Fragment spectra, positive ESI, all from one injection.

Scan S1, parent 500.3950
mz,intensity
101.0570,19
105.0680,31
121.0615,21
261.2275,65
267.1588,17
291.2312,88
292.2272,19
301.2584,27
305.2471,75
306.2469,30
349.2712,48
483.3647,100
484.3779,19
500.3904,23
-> Losses from the precursor: NH3 to 483.3647. No formula scored well. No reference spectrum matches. tR 1754 s.

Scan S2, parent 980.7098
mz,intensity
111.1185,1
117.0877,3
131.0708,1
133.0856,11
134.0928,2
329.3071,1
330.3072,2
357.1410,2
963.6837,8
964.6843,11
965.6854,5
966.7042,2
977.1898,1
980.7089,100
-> Losses from the precursor: NH3 to 963.6837. No formula scored well. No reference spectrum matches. tR 1761 s.

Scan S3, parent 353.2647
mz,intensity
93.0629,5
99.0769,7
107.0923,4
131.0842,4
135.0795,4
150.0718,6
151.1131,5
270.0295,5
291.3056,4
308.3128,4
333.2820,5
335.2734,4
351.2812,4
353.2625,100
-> Tentative composition C19H38NaO4+. Another ion of the same compound would help confirm this. tR 1758 s.

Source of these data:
Species: Bacteria (unidentified marine isolate)
Instrument: micrOTOF-Q II
Insecticidal activity class: C
Method: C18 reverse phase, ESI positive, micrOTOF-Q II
Extract: ethyl acetate
Material: bacterial culture extract
Medium: A1 liquid medium
Project: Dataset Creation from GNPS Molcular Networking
